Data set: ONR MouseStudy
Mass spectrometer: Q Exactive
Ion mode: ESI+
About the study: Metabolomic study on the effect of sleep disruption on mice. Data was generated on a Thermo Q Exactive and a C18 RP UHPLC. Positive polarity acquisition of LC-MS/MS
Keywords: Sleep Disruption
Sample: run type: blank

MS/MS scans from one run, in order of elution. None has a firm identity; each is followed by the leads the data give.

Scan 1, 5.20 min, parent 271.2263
strong (>30%): 69.0703 [C5H9+] 95.0856 [C7H11+] 109.1014 [C8H13+] 230.1405 231.1238
medium (5-30%): 57.0704 [C4H9+] 81.0700 [C6H9+] 97.1011 [C7H13+] 135.0028 195.1371
Annotation: Ion formula probably C16H31O3+. Confidence 0.89.

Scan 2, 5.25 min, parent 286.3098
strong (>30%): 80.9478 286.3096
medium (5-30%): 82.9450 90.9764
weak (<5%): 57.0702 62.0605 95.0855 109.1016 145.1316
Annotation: Small ions: 62.0605 C2H8NO+, 57.0702 C4H9+.

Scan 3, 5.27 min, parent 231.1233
strong (>30%): 148.0869 [C8H10N3+ (loss of C4H5NO)] 150.0660 [C7H8N3O+ (loss of C5H7N)] 231.1228 [precursor]
medium (5-30%): 83.0603 [C4H7N2+] 107.0602 [C6H7N2+] 130.0244 149.0712 [C8H9N2O+ (loss of C4H6N2)] 173.0307 189.1137 [C10H13N4+ (loss of C2H2O)] 190.0965 [C10H12N3O+ (loss of C2H3N)]
Annotation: Ion formula C12H15N4O+; adduct and structure open. A better scan would help confirm this. Confidence 0.90.

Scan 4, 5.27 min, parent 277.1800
strong (>30%): 235.1691 [C15H23O2+ (loss of C2H2O)] 277.1790 [precursor]
medium (5-30%): 57.0704 [C4H9+] 90.9765 147.0439 [C9H7O2+] 165.0547 [C9H9O3+] 179.1057 [C11H15O2+ (loss of C6H10O)] 233.1325 236.1720
weak (<5%): 235.1919
Annotation: C17H25O3+; most likely C17H24O3 as [M+H]+. No structure assigned. Confidence 0.77.
Possible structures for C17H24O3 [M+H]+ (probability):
(2,6-ditert-butyl-4-formylphenyl) acetate, CC(=O)Oc1c(C(C)(C)C)cc(C=O)cc1C(C)(C)C 0.38
(2,4-ditert-butyl-6-formylphenyl) acetate, CC(=O)Oc1c(C=O)cc(C(C)(C)C)cc1C(C)(C)C 0.05
(3,6-ditert-butyl-2-formylphenyl) acetate, CC(=O)Oc1c(C(C)(C)C)ccc(C(C)(C)C)c1C=O 0.03
CC(=O)OC=C1C=C(C(C)(C)C)C(=O)C(C(C)(C)C)=C1 0.03
none of these 0.51

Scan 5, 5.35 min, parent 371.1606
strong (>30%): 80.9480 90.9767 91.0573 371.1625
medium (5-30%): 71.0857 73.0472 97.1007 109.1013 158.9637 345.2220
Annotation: Small ions: 109.1013 C8H13+, 97.1007 C7H13+, 71.0857 C5H11+.

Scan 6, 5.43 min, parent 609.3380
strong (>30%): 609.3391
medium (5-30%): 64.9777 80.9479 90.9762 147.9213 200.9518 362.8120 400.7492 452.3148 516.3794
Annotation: Ion formula C34H50NaO8+; adduct and structure open. Another ion of the same compound would help confirm this.

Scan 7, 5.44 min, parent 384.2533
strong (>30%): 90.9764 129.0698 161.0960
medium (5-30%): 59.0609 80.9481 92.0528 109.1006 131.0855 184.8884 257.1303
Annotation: Ion formula C24H34NO3+; adduct and structure open. A better scan would help confirm this.

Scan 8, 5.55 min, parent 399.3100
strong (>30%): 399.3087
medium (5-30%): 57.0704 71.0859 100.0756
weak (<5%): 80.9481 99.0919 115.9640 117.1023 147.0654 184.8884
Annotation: Ion formula probably C21H44NaO5+. Another ion of the same compound would help confirm this.
